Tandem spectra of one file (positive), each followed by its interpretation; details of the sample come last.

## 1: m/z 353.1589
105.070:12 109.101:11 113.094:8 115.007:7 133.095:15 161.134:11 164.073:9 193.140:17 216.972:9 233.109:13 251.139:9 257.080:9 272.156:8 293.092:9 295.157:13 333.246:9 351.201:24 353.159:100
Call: Tentative composition C16H26NaO7+. This scan alone may not settle the call. Retention 2.8 min.

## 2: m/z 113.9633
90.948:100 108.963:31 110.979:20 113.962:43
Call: Probably not a sample metabolite as such: iron adduct ion, FeC2H4NO+. This scan alone may not settle the call. Estimated probability 0.92. Retention 2.6 min.

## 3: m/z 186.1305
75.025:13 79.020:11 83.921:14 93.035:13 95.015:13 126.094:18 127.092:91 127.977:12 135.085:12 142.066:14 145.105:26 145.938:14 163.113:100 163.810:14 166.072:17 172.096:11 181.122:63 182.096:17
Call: No confident formula. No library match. Retention 2.9 min.

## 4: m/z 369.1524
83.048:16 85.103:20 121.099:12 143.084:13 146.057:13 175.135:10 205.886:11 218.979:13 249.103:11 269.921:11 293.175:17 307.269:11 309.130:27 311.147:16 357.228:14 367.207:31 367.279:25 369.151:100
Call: Tentative composition C16H26NaO8+. This scan alone may not settle the call. Retention 2.7 min.

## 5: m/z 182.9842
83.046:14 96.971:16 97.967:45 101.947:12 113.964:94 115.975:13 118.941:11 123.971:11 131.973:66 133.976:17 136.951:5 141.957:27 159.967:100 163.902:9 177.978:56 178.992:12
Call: Reads as inorganic or metal-containing ion. Estimated probability 0.80. Retention 2.3 min.

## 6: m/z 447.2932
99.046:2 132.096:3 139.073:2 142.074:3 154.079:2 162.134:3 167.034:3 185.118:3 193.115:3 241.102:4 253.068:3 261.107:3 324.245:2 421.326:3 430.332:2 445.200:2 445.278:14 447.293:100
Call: Tentative composition C21H44NaO8+. This ion alone may not settle the call. Retention 2.8 min.

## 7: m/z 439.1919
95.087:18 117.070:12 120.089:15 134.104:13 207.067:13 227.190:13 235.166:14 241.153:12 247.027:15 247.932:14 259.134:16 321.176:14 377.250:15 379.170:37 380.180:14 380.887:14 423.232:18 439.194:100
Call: Tentative composition C20H32NaO9+. This scan alone may not settle the call. Retention 3.1 min.

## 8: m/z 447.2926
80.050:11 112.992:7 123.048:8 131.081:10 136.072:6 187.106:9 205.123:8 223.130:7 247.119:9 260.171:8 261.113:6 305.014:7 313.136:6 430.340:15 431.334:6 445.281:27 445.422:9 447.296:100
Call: Tentative composition C21H44NaO8+. This ion alone may not settle the call. Retention 2.9 min.

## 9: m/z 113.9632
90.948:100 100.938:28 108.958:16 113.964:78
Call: Probably not a sample metabolite as such: iron adduct ion, FeC2H4NO+. This scan alone may not settle the call. Estimated probability 0.92. Retention 2.6 min.

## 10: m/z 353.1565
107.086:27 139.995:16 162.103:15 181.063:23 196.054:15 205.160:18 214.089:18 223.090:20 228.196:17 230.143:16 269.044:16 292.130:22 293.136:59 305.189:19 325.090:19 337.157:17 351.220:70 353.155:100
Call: Tentative composition C16H26NaO7+. This scan alone may not settle the call. Retention 2.8 min.

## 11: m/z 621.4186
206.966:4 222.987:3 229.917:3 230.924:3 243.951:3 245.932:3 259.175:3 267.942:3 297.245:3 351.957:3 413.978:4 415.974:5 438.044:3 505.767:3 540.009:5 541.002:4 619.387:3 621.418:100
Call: The ion is C30H62NaO11+. This ion alone may not settle the call. Retention 3.2 min.

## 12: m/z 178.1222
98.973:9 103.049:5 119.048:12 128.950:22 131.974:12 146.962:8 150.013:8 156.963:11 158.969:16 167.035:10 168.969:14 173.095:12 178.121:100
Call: Neutral losses: C3H9N to 119.048. No confident formula. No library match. Retention 2.2 min.

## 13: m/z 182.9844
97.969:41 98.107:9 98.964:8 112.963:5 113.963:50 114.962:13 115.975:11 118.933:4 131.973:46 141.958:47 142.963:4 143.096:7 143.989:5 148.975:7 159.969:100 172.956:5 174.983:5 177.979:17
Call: Reads as inorganic or metal-containing ion. Estimated probability 0.80. Retention 1.9 min.

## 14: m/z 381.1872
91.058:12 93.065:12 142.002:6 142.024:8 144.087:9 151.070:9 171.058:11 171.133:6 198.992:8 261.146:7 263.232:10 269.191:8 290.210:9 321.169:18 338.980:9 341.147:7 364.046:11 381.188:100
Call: The ion is C18H30NaO7+. This scan alone may not settle the call. Retention 3.2 min.

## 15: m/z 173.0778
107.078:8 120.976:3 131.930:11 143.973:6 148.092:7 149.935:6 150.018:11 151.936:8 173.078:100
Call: Tentative composition C6H14NaO4+. This ion alone may not settle the call. Retention 3.3 min.

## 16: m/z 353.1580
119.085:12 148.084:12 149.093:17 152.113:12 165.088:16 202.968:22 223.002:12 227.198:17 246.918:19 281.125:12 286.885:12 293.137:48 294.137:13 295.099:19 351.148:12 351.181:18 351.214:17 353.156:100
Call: Tentative composition C16H26NaO7+. This scan alone may not settle the call. Much of the strong signal is not assigned to this ion. Retention 2.8 min.

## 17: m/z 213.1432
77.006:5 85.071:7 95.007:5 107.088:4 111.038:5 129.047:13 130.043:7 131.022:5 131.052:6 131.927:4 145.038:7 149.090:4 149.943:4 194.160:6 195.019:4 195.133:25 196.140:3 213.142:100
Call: Neutral losses: H2O to 195.133. No confident formula. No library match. Retention 2.7 min.

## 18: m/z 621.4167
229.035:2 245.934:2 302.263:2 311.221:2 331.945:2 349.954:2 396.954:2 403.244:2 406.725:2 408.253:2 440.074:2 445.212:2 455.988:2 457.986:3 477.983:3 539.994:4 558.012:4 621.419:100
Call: Tentative composition C30H62NaO11+. This ion alone may not settle the call. Retention 3.2 min.

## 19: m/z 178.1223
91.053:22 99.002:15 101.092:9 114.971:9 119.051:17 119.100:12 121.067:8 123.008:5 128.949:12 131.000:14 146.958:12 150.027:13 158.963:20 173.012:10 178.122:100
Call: Tentative composition C11H16NO+. Much of the strong signal is not assigned to this ion. Retention 2.2 min.

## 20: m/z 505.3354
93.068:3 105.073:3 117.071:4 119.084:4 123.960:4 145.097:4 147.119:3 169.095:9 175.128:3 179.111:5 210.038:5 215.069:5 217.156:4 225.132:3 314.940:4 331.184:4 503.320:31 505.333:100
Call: Tentative composition C24H50NaO9+. This ion alone may not settle the call. Retention 3.0 min.

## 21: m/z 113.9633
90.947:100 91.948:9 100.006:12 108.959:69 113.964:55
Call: Reads as inorganic or metal-containing ion. This scan alone may not settle the call. Estimated probability 0.77. Retention 3.1 min.

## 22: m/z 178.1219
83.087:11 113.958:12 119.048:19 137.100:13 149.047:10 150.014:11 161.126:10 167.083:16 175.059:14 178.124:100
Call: Tentative composition C11H16NO+. This scan alone may not settle the call. Retention 2.7 min.

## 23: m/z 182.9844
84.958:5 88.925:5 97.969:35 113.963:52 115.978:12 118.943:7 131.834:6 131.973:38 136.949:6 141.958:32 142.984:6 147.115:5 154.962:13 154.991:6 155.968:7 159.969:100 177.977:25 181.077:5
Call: Reads as inorganic or metal-containing ion. Estimated probability 0.80. Retention 2.0 min.

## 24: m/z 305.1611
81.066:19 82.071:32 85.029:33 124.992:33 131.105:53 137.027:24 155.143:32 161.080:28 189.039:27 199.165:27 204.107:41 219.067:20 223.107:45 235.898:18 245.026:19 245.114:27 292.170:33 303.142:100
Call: No confident formula. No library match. Retention 3.3 min.

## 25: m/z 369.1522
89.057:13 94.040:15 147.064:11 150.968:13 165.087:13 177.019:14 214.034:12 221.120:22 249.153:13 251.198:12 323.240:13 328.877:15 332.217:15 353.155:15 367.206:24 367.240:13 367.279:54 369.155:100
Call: No confident formula. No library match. Retention 2.8 min.

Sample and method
MS platform: maXis
Method: RP C18 LC-MS/MS positive, maXis qTOF
Run type: blank
Data set: AMG 500 antibiotics 09222016
Tags: Fecal, American Gut, antibiotic
